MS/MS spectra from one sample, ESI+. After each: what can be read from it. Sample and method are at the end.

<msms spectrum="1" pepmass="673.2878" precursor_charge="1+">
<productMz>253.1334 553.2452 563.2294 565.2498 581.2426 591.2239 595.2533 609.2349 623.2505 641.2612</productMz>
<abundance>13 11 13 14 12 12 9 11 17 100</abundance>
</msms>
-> Likely formula C36H40N4O9 ([M+H]+, ion C36H41N4O9+). Estimated probability 0.89. Observed at 482 s.
Assigned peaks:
  253.1334 C16H17N2O+
  581.2426 C35H35NO7+•
  591.2239 C34H31N4O6+ (C2H10O3 lost)
  609.2349 C34H33N4O7+ (C2H8O2 lost)
  623.2505 C35H35N4O7+ (CH6O2 lost)
  641.2612 C35H37N4O8+ (CH4O lost)

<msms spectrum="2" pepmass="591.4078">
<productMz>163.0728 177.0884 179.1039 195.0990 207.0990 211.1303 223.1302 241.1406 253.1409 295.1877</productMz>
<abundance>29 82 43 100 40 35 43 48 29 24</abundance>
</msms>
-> Tentative formulas, best first: C29H60NaO10+, score 0.10. Observed at 502 s.

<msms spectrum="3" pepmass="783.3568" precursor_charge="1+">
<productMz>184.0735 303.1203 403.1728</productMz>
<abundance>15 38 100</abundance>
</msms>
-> Ion formula probably C40H56NaO14+. Estimated probability 0.83. Observed at 437 s.
Assigned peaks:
  184.0735 C9H12O4+•
  303.1203 C15H20NaO5+
  403.1728 C20H28NaO7+

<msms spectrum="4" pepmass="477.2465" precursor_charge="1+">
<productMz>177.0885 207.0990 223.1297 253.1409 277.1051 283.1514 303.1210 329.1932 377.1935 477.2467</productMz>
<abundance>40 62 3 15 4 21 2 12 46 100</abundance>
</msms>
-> Tentative formulas, best first: C24H38NaO8+, score 0.50. Top candidate: [M+Na]+ of C24H38O8. Assuming C24H38NaO8+: assigned ions: 377.1935 C19H30NaO6+, 329.1932 C15H30NaO6+, 283.1514 C13H24NaO5+, 277.1051 C13H18NaO5+, 253.1409 C12H22NaO4+, 207.0990 C10H16NaO3+, 177.0885 C9H14NaO2+. Observed at 466 s.

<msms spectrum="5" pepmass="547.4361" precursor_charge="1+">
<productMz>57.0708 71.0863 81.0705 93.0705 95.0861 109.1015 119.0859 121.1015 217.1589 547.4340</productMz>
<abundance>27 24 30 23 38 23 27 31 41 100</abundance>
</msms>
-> Ion formula probably C34H59O5+. Observed at 500 s.
Assigned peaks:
  57.0708 C4H9+
  71.0863 C5H11+
  81.0705 C6H9+
  93.0705 C7H9+
  95.0861 C7H11+
  109.1015 C8H13+
  119.0859 C9H11+
  121.1015 C9H13+
  217.1589 C15H21O+
  547.4340 C34H59O5+ (precursor)

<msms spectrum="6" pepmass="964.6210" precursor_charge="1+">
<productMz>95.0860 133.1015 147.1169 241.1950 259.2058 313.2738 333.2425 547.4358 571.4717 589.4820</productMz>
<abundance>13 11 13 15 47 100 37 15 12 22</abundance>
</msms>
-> Fragments with one fitting formula: 147.1169 C11H15+, 133.1015 C10H13+, 95.0860 C7H11+. Observed at 501 s.

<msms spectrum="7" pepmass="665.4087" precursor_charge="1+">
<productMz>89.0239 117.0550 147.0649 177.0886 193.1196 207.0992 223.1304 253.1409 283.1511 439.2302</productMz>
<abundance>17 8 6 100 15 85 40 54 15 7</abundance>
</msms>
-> Fragments with one fitting formula: 117.0550 C5H9O3+, 89.0239 C3H5O3+. Observed at 442 s.

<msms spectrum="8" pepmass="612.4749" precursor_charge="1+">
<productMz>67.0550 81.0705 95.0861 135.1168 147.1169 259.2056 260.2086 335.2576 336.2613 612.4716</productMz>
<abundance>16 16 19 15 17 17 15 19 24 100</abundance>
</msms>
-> Fragments with one fitting formula: 147.1169 C11H15+, 135.1168 C10H15+, 95.0861 C7H11+, 81.0705 C6H9+. Observed at 475 s.

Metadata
Organism or sample type: Ratibida pinnata
Acquired on: Orbitrap Fusion
Material: leaf
Setting: botanical garden, adult live plants
Title: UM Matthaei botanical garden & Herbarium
